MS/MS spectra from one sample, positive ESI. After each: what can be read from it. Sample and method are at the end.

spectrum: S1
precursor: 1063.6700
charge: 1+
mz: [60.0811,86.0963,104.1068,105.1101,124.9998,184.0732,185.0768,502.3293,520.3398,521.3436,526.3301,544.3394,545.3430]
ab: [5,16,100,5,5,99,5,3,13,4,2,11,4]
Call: Low-mass fragments fit 104.1068 C5H14NO+, 86.0963 C5H12N+. Commonly read as 104.1068 (choline), though other structures fit. Elutes at 5.0 min.

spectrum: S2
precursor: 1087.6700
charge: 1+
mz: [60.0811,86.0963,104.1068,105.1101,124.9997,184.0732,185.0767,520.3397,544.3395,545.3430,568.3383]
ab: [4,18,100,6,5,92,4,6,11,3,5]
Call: Tentative composition C56H101N2O14P2+. Elutes at 5.0 min.
Peaks: m/z 184.0732 C5H15NO4P+ | m/z 124.9997 C2H6O4P+ | m/z 104.1068 C5H14NO+ | m/z 86.0963 C5H12N+ | m/z 60.0811 C3H10N+

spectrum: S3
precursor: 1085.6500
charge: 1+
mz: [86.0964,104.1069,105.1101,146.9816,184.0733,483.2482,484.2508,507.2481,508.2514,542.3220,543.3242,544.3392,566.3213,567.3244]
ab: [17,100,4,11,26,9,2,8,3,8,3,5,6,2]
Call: Tentative composition C54H100N2NaO14P2+. Elutes at 5.0 min.
Peaks: m/z 146.9816 C2H5NaO4P+ | m/z 104.1069 C5H14NO+ | m/z 86.0964 C5H12N+

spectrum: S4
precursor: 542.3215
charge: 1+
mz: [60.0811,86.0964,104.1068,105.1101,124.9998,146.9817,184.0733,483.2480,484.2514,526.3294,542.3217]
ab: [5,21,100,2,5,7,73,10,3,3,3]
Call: Probably LPC 20:5, C28H48NO7P, as [M+H]+. Elutes at 5.1 min.
Peaks: m/z 542.3217 precursor | m/z 483.2480 C25H40O7P+ | m/z 184.0733 C5H15NO4P+ | m/z 124.9998 C2H6O4P+ | m/z 104.1068 C5H14NO+ | m/z 86.0964 C5H12N+ | m/z 60.0811 C3H10N+

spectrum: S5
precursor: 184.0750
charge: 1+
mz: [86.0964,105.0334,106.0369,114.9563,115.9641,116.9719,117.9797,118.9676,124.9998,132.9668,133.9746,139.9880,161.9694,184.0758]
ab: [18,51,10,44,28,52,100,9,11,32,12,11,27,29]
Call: Composition C12H10NO+; not identified further. May be an in-source fragment. Much of the strong signal is not assigned to this ion. Elutes at 5.1 min.

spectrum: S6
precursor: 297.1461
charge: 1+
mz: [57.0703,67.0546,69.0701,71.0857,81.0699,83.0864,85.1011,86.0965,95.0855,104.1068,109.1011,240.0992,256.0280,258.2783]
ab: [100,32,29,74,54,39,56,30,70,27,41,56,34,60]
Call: Tentative composition C14H21N2O5+. This spectrum alone may not be enough to confirm it. Elutes at 5.1 min.
Peaks: m/z 240.0992 C12H16O5+• | m/z 109.1011 C8H13+ | m/z 104.1068 C5H14NO+ | m/z 95.0855 C7H11+ | m/z 86.0965 C5H12N+ | m/z 85.1011 C6H13+ | m/z 83.0864 C6H11+ | m/z 81.0699 C6H9+ | m/z 71.0857 C5H11+ | m/z 69.0701 C5H9+ | m/z 67.0546 C5H7+ | m/z 57.0703 C4H9+

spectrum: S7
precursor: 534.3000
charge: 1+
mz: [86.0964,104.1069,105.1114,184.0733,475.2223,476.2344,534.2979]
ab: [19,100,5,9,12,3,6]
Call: Probably LPC 16:0, C24H50NO7P, as [M+K]+. Elutes at 5.1 min.
Peaks: m/z 534.2979 precursor | m/z 475.2223 C21H41KO7P+ | m/z 104.1069 C5H14NO+ | m/z 86.0964 C5H12N+

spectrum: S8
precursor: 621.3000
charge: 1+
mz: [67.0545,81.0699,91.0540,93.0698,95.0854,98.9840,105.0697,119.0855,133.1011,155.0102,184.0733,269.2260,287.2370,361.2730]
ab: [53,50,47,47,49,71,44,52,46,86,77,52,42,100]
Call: Low-mass fragments fit 133.1011 C10H13+, 119.0855 C9H11+, 105.0697 C8H9+, 95.0854 C7H11+, 93.0698 C7H9+, 91.0540 C7H7+, 81.0699 C6H9+, 67.0545 C5H7+. Commonly read as 91.0540 (benzyl or tropylium), though other structures fit. Elutes at 5.1 min.

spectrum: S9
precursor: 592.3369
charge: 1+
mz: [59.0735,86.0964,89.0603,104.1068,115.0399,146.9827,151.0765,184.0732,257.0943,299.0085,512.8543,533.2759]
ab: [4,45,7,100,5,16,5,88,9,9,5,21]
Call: Probably LPC 22:5, C30H52NO7P, as [M+Na]+. Another ion of the same compound would help confirm this. Elutes at 5.1 min.
Peaks: m/z 151.0765 C9H11O2+ | m/z 146.9827 C2H5NaO4P+ | m/z 115.0399 C5H7O3+ | m/z 104.1068 C5H14NO+ | m/z 86.0964 C5H12N+

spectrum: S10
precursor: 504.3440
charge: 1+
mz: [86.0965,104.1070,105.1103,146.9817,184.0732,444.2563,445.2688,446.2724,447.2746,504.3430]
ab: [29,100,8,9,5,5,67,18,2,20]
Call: Tentatively the lipid LPC O-16:0 (C24H52NO6P, [M+Na]+). Elutes at 5.2 min.
Peaks: m/z 504.3430 precursor | m/z 445.2688 C21H43NaO6P+ | m/z 146.9817 C2H5NaO4P+ | m/z 104.1070 C5H14NO+ | m/z 86.0965 C5H12N+

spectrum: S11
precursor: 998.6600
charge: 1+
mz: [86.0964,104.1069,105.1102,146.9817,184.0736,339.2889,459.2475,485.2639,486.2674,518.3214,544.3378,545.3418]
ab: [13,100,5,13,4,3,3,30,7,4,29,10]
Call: Low-mass fragments fit 104.1069 C5H14NO+, 86.0964 C5H12N+. Commonly read as 104.1069 (choline), though other structures fit. Elutes at 5.2 min.

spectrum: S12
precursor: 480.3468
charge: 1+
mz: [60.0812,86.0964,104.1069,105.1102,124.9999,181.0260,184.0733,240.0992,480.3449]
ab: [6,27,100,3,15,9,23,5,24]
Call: Tentative composition C24H51NO6P+. A better scan would help confirm this. Elutes at 5.2 min.
Peaks: m/z 480.3449 precursor | m/z 240.0992 C8H19NO5P+ | m/z 184.0733 C5H15NO4P+ | m/z 181.0260 C5H10O5P+ | m/z 124.9999 C2H6O4P+ | m/z 104.1069 C5H14NO+ | m/z 86.0964 C5H12N+ | m/z 60.0812 C3H10N+

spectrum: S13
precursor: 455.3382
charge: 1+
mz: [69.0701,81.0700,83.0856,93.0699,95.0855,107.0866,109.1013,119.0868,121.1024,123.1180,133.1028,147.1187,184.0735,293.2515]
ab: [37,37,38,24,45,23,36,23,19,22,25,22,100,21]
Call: Low-mass fragments fit 109.1013 C8H13+, 107.0866 C8H11+, 95.0855 C7H11+, 93.0699 C7H9+, 83.0856 C6H11+, 81.0700 C6H9+, 69.0701 C5H9+. Elutes at 5.2 min.

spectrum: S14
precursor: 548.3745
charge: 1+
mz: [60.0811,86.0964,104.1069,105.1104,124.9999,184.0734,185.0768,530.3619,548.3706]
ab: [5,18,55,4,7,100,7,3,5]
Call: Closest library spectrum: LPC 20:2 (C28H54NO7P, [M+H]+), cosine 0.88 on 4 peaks; too weak to name it. Low-mass fragments fit 104.1069 C5H14NO+, 86.0964 C5H12N+. Commonly read as 104.1069 (choline), though other structures fit. Elutes at 5.2 min.

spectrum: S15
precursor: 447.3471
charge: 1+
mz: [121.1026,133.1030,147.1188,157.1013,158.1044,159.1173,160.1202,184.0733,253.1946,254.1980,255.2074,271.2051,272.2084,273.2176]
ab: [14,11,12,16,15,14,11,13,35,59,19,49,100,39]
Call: Tentative composition C28H47O4+. Much of the strong signal is not assigned to this ion. Elutes at 5.2 min.

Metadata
Species: Homo sapiens
MS platform: Q Exactive
Preparation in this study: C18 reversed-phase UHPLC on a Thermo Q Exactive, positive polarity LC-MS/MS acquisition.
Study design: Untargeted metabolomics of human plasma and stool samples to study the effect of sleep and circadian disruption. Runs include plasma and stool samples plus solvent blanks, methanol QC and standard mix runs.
Material: blood plasma
Method: C18 RP-UHPLC, positive mode, Q Exactive
Study: ONR HumanStudy
